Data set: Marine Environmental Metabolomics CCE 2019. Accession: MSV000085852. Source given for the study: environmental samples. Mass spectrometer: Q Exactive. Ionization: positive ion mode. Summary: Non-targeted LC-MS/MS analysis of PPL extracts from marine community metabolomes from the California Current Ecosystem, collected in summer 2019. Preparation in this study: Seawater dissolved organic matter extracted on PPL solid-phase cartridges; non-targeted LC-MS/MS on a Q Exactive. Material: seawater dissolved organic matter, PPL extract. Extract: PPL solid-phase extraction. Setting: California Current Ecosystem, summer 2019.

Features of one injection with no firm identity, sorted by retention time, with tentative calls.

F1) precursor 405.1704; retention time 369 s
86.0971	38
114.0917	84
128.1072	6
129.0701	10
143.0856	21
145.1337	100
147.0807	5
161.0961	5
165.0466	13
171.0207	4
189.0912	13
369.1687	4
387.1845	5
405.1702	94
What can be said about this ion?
Low-mass fragments fit 145.1337 C7H17N2O+, 143.0856 C11H11+, 129.0701 C10H9+, 128.1072 C7H14NO+, 114.0917 C6H12NO+, 86.0971 C5H12N+.

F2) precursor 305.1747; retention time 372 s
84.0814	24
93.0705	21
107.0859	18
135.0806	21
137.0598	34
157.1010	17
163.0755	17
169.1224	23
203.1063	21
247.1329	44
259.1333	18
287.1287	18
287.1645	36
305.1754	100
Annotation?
Losses from the precursor: H2O to 287.1645, C2H6O to 259.1333. Low-mass fragments fit 169.1224 C10H17O2+, 157.1010 C12H13+, 135.0806 C9H11O+, 107.0859 C8H11+, 93.0705 C7H9+, 84.0814 C5H10N+.

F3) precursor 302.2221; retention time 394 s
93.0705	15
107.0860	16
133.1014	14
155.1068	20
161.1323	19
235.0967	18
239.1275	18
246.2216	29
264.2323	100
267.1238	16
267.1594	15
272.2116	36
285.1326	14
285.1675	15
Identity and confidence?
Losses from the precursor: CH2O to 272.2116. Low-mass fragments fit 107.0860 C8H11+, 93.0705 C7H9+.

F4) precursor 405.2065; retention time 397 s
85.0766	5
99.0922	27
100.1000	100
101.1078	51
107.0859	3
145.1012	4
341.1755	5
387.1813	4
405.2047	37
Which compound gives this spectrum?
Low-mass fragments fit 101.1078 C5H13N2+, 99.0922 C5H11N2+, 85.0766 C4H9N2+.

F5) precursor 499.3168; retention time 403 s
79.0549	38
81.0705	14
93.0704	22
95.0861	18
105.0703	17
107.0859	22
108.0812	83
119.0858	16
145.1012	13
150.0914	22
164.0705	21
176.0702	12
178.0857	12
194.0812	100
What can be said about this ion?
Tentative composition C29H43N2O5+.
Peak formulas, by exact mass: 79.0549 C6H7+; 81.0705 C6H9+; 93.0704 C7H9+; 95.0861 C7H11+; 105.0703 C8H9+; 107.0859 C8H11+; 108.0812 C7H10N+; 119.0858 C9H11+; 150.0914 C9H12NO+; 164.0705 C9H10NO2+; 176.0702 C10H10NO2+; 194.0812 C10H12NO3+

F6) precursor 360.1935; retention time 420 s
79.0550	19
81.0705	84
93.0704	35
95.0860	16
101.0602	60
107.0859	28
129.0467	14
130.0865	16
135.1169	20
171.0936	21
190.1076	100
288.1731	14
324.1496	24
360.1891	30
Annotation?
Candidate ion formulas, none certain: C17H31NO5P+, score 0.59. If right, neutral C17H30NO5P, [M+H]+. If C17H31NO5P+: fragment formulas: 288.1731 C14H27NO3P+, 135.1169 C10H15+, 130.0865 C6H12NO2+, 107.0859 C8H11+, 101.0602 C5H9O2+, 95.0860 C7H11+, 93.0704 C7H9+, 81.0705 C6H9+, 79.0550 C6H7+.

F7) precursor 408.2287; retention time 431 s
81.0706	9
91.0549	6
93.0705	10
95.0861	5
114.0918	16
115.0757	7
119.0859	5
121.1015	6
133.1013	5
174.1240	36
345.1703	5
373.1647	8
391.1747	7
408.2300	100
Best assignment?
Candidate ion formulas, none certain: C24H30N3O3+, score 0.15. Low-mass fragments fit 174.1240 C7H16N3O2+, 119.0859 C9H11+, 115.0757 C6H11O2+, 114.0918 C6H12NO+, 95.0861 C7H11+, 93.0705 C7H9+, 91.0549 C7H7+, 81.0706 C6H9+.

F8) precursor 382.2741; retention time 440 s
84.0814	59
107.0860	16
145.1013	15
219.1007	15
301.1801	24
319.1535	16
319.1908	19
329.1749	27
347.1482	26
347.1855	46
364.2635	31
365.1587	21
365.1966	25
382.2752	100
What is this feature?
Tentative composition C25H36NO2+.
Candidates for C25H35NO2 [M+H]+, with the chance of each: CNC1C2C=CC34C(O)C5C=CC6CC5(C)CC(O)(C6)C3(C2)CC42CCCC12, p=0.13; other, p=0.87
Peak formulas, by exact mass: 84.0814 C5H10N+; 107.0860 C8H11+; 364.2635 C25H34NO+ (loss of H2O); 382.2752 C25H36NO2+ (precursor)

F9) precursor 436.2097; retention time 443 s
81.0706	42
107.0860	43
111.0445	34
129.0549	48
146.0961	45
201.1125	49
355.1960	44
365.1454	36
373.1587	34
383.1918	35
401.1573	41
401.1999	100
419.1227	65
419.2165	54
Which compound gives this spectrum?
Low-mass fragments fit 129.0549 C6H9O3+, 111.0445 C6H7O2+, 107.0860 C8H11+, 81.0706 C6H9+.

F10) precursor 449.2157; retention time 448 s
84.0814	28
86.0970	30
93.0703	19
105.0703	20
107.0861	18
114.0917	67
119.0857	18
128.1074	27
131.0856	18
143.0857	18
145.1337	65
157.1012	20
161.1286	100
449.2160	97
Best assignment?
Candidate ion formulas, none certain: C23H30N4NaO4+, score 0.09. Low-mass fragments fit 161.1286 C7H17N2O2+, 157.1012 C12H13+, 145.1337 C7H17N2O+, 143.0857 C11H11+, 131.0856 C10H11+, 128.1074 C7H14NO+, 119.0857 C9H11+, 114.0917 C6H12NO+, 107.0861 C8H11+, 105.0703 C8H9+, 93.0703 C7H9+, 86.0970 C5H12N+, 84.0814 C5H10N+.

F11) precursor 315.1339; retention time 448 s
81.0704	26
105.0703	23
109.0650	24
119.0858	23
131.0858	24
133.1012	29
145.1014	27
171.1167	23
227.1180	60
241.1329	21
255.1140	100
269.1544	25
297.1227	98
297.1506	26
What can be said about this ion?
Losses from the precursor: C2H4O2 to 255.1140. Low-mass fragments fit 171.1167 C13H15+, 131.0858 C10H11+, 119.0858 C9H11+, 109.0650 C7H9O+, 105.0703 C8H9+, 81.0704 C6H9+.

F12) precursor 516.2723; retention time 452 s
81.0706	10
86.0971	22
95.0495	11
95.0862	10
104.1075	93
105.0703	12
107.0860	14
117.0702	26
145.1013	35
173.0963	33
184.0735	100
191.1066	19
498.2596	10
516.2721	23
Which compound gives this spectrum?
Tentative composition C25H43NO8P+.
Peak formulas, by exact mass: 81.0706 C6H9+; 86.0971 C5H12N+; 95.0495 C6H7O+; 95.0862 C7H11+; 104.1075 C5H14NO+; 105.0703 C8H9+; 107.0860 C8H11+; 117.0702 C9H9+; 173.0963 C12H13O+; 184.0735 C5H15NO4P+; 191.1066 C12H15O2+; 516.2721 C25H43NO8P+ (precursor)

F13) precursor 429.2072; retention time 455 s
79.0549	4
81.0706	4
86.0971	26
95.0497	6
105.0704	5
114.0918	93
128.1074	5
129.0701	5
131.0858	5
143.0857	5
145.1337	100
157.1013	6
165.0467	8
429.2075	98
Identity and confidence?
Candidate ion formulas, none certain: C22H35Cl2N2O2+, score 0.30. Low-mass fragments fit 157.1013 C12H13+, 145.1337 C7H17N2O+, 131.0858 C10H11+, 129.0701 C10H9+, 128.1074 C7H14NO+, 114.0918 C6H12NO+, 105.0704 C8H9+, 95.0497 C6H7O+, 86.0971 C5H12N+.

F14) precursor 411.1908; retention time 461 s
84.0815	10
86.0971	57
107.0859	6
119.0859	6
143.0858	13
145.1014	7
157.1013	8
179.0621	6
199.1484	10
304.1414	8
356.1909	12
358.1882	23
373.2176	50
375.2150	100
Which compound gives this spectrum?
Losses from the precursor: HCl to 375.2150. Low-mass fragments fit 157.1013 C12H13+, 143.0858 C11H11+, 119.0859 C9H11+, 107.0859 C8H11+, 86.0971 C5H12N+, 84.0815 C5H10N+.

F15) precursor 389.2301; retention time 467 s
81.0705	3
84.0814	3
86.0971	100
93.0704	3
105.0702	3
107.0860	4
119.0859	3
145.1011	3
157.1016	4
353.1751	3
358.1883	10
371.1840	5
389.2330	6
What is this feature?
Losses from the precursor: CH5N to 358.1883. Low-mass fragments fit 86.0971 C5H12N+.

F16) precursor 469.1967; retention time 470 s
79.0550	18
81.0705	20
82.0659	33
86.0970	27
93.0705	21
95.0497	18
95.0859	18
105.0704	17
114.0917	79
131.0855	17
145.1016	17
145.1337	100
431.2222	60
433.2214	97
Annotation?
Candidate ion formulas, none certain: C21H26ClN10O+, score 0.19. Losses from the precursor: HCl to 433.2214. Low-mass fragments fit 145.1337 C7H17N2O+, 131.0855 C10H11+, 114.0917 C6H12NO+, 105.0704 C8H9+, 95.0859 C7H11+, 95.0497 C6H7O+, 93.0705 C7H9+, 86.0970 C5H12N+, 82.0659 C5H8N+, 81.0705 C6H9+, 79.0550 C6H7+.

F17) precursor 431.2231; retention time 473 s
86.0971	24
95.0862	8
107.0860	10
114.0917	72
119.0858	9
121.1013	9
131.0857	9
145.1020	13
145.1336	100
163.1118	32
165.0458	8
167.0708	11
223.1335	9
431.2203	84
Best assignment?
Low-mass fragments fit 167.0708 C9H11O3+, 163.1118 C11H15O+, 145.1336 C7H17N2O+, 131.0857 C10H11+, 119.0858 C9H11+, 114.0917 C6H12NO+, 107.0860 C8H11+, 95.0862 C7H11+, 86.0971 C5H12N+.

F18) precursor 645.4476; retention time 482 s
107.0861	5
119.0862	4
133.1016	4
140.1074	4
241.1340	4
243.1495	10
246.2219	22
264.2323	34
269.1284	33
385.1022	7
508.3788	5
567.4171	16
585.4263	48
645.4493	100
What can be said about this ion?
Tentative composition C37H61N2O7+.
Peak formulas, by exact mass: 107.0861 C8H11+; 119.0862 C9H11+; 140.1074 C8H14NO+; 241.1340 C15H17N2O+; 243.1495 C15H19N2O+; 246.2219 C17H28N+; 264.2323 C17H30NO+; 269.1284 C16H17N2O2+; 508.3788 C33H50NO3+ (loss of C4H11NO4); 567.4171 C35H55N2O4+ (loss of C2H6O3); 585.4263 C35H57N2O5+ (loss of C2H4O2); 645.4493 C37H61N2O7+ (precursor)

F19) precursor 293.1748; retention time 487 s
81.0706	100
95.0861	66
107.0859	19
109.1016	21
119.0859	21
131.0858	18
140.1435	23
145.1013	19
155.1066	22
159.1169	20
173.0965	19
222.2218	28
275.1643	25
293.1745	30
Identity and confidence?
Losses from the precursor: H2O to 275.1643. Low-mass fragments fit 159.1169 C12H15+, 155.1066 C9H15O2+, 140.1435 C9H18N+, 131.0858 C10H11+, 119.0859 C9H11+, 109.1016 C8H13+, 107.0859 C8H11+, 95.0861 C7H11+, 81.0706 C6H9+.

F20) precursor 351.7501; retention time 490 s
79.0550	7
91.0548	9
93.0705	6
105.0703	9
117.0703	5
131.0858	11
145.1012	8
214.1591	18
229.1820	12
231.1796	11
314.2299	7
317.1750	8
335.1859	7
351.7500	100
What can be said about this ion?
Low-mass fragments fit 131.0858 C10H11+, 117.0703 C9H9+, 105.0703 C8H9+, 93.0705 C7H9+, 91.0548 C7H7+, 79.0550 C6H7+.

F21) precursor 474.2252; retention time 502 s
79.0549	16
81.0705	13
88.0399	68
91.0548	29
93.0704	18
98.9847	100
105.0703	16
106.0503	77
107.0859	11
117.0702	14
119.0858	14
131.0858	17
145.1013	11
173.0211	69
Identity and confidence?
Candidate ion formulas, none certain: C22H37NO8P+, score 0.44. Low-mass fragments fit 131.0858 C10H11+, 119.0858 C9H11+, 117.0702 C9H9+, 107.0859 C8H11+, 106.0503 C3H8NO3+, 105.0703 C8H9+, 93.0704 C7H9+, 91.0548 C7H7+, 88.0399 C3H6NO2+, 81.0705 C6H9+, 79.0549 C6H7+.

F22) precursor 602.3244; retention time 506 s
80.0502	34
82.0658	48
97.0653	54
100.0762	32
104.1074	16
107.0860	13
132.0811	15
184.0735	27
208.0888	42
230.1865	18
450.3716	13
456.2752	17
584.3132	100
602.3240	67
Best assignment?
Candidate ion formulas, none certain: C35H44N3O6+, score 0.12. Low-mass fragments fit 132.0811 C9H10N+, 107.0860 C8H11+, 104.1074 C5H14NO+, 100.0762 C5H10NO+, 97.0653 C6H9O+, 82.0658 C5H8N+, 80.0502 C5H6N+.

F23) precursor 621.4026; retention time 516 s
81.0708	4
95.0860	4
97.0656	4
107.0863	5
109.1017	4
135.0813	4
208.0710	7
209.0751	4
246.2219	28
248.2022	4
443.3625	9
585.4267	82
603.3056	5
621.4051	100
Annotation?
Losses from the precursor: HCl to 585.4267. Low-mass fragments fit 107.0863 C8H11+.

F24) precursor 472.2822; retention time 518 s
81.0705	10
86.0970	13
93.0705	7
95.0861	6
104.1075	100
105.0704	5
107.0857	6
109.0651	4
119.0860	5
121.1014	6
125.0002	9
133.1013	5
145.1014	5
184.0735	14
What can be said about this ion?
Ion C29H39NNaO3+, likely [M+Na]+ of C29H39NO3; structure open. This ion alone may not settle the call.
Peak formulas, by exact mass: 81.0705 C6H9+; 86.0970 C5H12N+; 93.0705 C7H9+; 95.0861 C7H11+; 104.1075 C5H14NO+; 105.0704 C8H9+; 107.0857 C8H11+; 109.0651 C7H9O+; 119.0860 C9H11+; 184.0735 C10H11NNaO+

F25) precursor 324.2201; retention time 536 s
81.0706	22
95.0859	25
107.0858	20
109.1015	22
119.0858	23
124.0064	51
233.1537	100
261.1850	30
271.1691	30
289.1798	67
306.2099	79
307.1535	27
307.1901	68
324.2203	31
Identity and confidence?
Reads as calcium adduct ion (CaC17H34NO2+).

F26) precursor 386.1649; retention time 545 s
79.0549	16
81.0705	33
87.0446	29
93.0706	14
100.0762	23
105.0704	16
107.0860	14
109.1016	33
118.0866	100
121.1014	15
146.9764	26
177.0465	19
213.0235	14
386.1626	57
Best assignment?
Candidate ion formulas, none certain: C20H30Cl2NO2+, score 0.24. Low-mass fragments fit 118.0866 C5H12NO2+, 109.1016 C8H13+, 107.0860 C8H11+, 105.0704 C8H9+, 100.0762 C5H10NO+, 93.0706 C7H9+, 87.0446 C4H7O2+, 81.0705 C6H9+, 79.0549 C6H7+.

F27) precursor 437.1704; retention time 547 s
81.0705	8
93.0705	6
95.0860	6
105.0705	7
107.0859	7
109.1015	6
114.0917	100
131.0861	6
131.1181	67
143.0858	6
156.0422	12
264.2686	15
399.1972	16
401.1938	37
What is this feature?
Losses from the precursor: HCl to 401.1938. Low-mass fragments fit 143.0858 C11H11+, 131.1181 C6H15N2O+, 131.0861 C10H11+, 114.0917 C6H12NO+, 109.1015 C8H13+, 107.0859 C8H11+, 105.0705 C8H9+, 95.0860 C7H11+, 93.0705 C7H9+, 81.0705 C6H9+.

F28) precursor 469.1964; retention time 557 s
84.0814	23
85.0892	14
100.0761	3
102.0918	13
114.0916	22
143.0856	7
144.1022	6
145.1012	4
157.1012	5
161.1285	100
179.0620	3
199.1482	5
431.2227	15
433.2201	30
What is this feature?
Losses from the precursor: HCl to 433.2201. Low-mass fragments fit 161.1285 C7H17N2O2+, 144.1022 C7H14NO2+, 143.0856 C11H11+, 114.0916 C6H12NO+, 102.0918 C5H12NO+, 84.0814 C5H10N+.

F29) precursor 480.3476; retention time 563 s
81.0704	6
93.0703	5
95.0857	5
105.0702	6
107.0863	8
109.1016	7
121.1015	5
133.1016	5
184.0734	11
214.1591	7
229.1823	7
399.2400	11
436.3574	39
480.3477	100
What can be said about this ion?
Candidate ion formulas, none certain: C31H46NO3+, score 0.82. If right, neutral C31H45NO3, [M+H]+. If C31H46NO3+: main product ions: 436.3574 C30H46NO+, 214.1591 C15H20N+, 109.1016 C8H13+, 107.0863 C8H11+, 105.0702 C8H9+, 95.0857 C7H11+, 93.0703 C7H9+, 81.0704 C6H9+.
